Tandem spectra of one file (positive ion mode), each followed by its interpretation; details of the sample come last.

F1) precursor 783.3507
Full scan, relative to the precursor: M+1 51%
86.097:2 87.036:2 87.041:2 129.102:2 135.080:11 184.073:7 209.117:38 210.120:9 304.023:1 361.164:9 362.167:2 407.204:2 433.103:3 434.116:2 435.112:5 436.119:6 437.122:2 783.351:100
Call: Fragments with one fitting formula: 135.080 C9H11O+, 86.097 C5H12N+. Retention time: 10.9 min. Collision energy 30.

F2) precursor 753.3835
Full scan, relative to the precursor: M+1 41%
135.080:29[C9H11O+] 209.117:100[C12H17O3+] 210.120:7
Call: [2M+H]+ of C21H28O6; best candidate, uncertain: Bisphenol A bis(2,3-dihydroxypropyl) ether, CC(C)(c1ccc(OCC(O)CO)cc1)c1ccc(OCC(O)CO)cc1. Another ion of the same compound would help confirm this. Estimated probability 0.52. Retention time: 10.9 min. Collision energy 30.

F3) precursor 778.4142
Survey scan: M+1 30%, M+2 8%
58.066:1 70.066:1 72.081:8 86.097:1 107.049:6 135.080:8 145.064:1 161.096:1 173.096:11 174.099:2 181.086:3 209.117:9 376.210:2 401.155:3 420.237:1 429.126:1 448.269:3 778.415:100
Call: Fragments with one fitting formula: 161.096 C11H13O+, 135.080 C9H11O+, 107.049 C7H7O+, 86.097 C5H12N+, 72.081 C4H10N+, 70.066 C4H8N+. Retention time: 10.9 min. Collision energy 30.

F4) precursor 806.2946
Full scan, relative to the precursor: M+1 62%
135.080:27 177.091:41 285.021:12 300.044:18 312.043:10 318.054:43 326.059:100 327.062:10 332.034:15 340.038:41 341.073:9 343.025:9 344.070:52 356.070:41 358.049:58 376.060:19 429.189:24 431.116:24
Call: Fragments with one fitting formula: 135.080 C9H11O+. Retention time: 10.9 min. Collision energy 30.

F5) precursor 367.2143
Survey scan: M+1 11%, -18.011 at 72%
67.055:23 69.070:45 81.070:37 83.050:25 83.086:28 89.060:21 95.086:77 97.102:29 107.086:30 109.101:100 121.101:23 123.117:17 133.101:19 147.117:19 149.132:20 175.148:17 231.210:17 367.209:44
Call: Fragments with one fitting formula: 149.132 C11H17+, 147.117 C11H15+, 123.117 C9H15+, 121.101 C9H13+, 109.101 C8H13+, 107.086 C8H11+, 97.102 C7H13+, 95.086 C7H11+, 89.060 C4H9O2+, 83.086 C6H11+, 83.050 C5H7O+, 81.070 C6H9+, 69.070 C5H9+. Commonly read as 89.060 (polyethylene glycol unit), though other structures fit. Ranked ion formulas (unconfirmed): C17H35O6S+ 0.28. Retention time: 10.9 min. Collision energy 30.

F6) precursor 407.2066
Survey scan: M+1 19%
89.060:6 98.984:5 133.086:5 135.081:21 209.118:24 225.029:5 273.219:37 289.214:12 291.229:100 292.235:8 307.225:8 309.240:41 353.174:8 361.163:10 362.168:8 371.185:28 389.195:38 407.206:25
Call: Fragments with one fitting formula: 135.081 C9H11O+, 133.086 C6H13O3+, 89.060 C4H9O2+. Retention time: 10.9 min. Collision energy 30.

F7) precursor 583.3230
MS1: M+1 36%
57.071:13[C4H9+] 71.086:14[C5H11+] 81.070:7[C6H9+] 83.086:9[C6H11+] 85.102:10[C6H13+] 95.086:17[C7H11+] 97.102:13[C7H13+] 98.984:13[H4O4P+] 109.028:3 109.101:4[C8H13+] 111.117:5[C8H15+] 135.081:3 155.010:100[C3H8O5P+] 208.075:8 267.267:3 341.305:35 342.308:4 583.327:14[C27H52O11P+ precursor]
Call: Likely the lipid LPI 18:0 (C27H53O12P, [M+H-H2O]+). Estimated probability 0.81. Retention time: 10.9 min. Collision energy 30.

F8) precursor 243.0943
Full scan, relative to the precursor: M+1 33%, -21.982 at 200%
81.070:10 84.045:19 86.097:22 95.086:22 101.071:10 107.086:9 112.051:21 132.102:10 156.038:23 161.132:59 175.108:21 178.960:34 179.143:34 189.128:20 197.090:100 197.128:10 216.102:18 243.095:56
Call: Precursor loses CH2O2 to 197.090. Fragments with one fitting formula: 101.071 C4H9N2O+, 86.097 C5H12N+, 84.045 C4H6NO+. Commonly read as 86.097 (leucine or isoleucine immonium), 84.045 (glutamate or glutamine fragment), though other structures fit. Retention time: 10.9 min. Collision energy 30.

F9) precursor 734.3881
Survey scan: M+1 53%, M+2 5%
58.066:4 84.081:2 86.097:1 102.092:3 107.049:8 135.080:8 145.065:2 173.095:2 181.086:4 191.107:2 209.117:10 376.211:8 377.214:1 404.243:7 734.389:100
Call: Fragments with one fitting formula: 135.080 C9H11O+, 107.049 C7H7O+, 102.092 C5H12NO+, 86.097 C5H12N+, 84.081 C5H10N+. Commonly read as 84.081 (lysine or pipecolate immonium), though other structures fit. Ranked ion formulas (unconfirmed): C34H60N3O12S+ 0.17. Retention time: 10.9 min. Collision energy 30.

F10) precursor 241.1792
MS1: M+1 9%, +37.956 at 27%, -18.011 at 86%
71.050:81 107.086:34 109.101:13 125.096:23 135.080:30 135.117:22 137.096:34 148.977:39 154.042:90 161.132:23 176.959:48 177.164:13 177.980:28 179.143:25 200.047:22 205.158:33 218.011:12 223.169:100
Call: Ion C14H25O3+, likely [M+H]+ of C14H24O3; structure open. Retention time: 10.9 min. Collision energy 30.

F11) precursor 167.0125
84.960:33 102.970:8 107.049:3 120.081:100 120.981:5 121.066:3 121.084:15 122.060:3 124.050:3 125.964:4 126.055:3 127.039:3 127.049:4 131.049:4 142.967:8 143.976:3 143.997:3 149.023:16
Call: No annotation. The spectrum may be mixed. Retention time: 11.0 min. Collision energy 30.

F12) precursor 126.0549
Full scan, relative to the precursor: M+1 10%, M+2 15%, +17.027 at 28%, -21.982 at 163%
56.050:9[C3H6N+ (loss of C3H2O2)] 70.066:11[C4H8N+ (loss of C2O2)] 71.050:11[C4H7O+ (loss of C2HNO)] 80.050:31[C5H6N+ (loss of CH2O2)] 81.034:11[C5H5O+ (loss of CH3NO)] 81.045:8 82.066:20[C5H8N+ (loss of CO2)] 84.045:46[C4H6NO+ (loss of C2H2O)] 84.081:7 85.029:6[C4H5O2+ (loss of C2H3N)] 86.060:13 98.060:24[C5H8NO+ (loss of CO)] 99.045:6[C5H7O2+ (loss of HCN)] 108.045:76[C6H6NO+ (loss of H2O)] 109.029:9[C6H5O2+ (loss of NH3)] 109.040:7 110.024:20[C5H4NO2+ (loss of CH4)] 126.055:100[C6H8NO2+ precursor]
Call: Ion C6H8NO2+, likely [M+H]+ of C6H7NO2; structure open. Estimated probability 0.79. Retention time: 11.0 min. Collision energy 30.

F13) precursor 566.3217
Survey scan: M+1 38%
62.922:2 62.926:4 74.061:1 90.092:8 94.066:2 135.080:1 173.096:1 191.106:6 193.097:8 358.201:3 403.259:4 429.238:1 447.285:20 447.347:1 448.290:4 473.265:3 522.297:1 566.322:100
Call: Fragments with one fitting formula: 135.080 C9H11O+, 94.066 C6H8N+, 90.092 C4H12NO+, 74.061 C3H8NO+. Retention time: 11.0 min. Collision energy 30.

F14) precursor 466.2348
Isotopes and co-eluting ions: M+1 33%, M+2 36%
51.916:1 58.066:1[C3H8N+] 72.081:2[C4H10N+] 90.092:6[C4H12NO+] 135.080:8[C9H11O+] 173.096:1[C12H13O+] 227.083:9[C12H16ClO2+] 228.087:1 294.315:1 466.235:100[C25H37ClNO5+ precursor]
Call: Best ion formula, uncertain: C25H37ClNO5+. Likely class: Benzene and substituted derivatives. Estimated probability 0.61. Retention time: 11.0 min. Collision energy 30.

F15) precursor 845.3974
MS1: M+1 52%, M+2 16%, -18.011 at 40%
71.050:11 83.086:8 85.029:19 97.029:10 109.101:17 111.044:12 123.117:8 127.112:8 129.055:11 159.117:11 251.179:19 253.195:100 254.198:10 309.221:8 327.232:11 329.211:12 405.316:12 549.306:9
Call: Fragments with one fitting formula: 129.055 C6H9O3+, 127.112 C8H15O+, 123.117 C9H15+, 111.044 C6H7O2+, 109.101 C8H13+, 97.029 C5H5O2+, 85.029 C4H5O2+, 83.086 C6H11+, 71.050 C4H7O+. Retention time: 11.0 min. Collision energy 30.

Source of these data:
Organism: Mus musculus
Acquired on: Thermo Q Exactive Orbitrap
Study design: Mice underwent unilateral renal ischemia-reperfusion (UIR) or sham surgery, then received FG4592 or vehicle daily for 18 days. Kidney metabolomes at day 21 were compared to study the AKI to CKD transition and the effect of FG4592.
Sample metadata: treatment: unilateral ischemia-reperfusion (UIR); method: positive mode; material: kidney; time: day 21 after surgery; strain: C57BL/6
Study: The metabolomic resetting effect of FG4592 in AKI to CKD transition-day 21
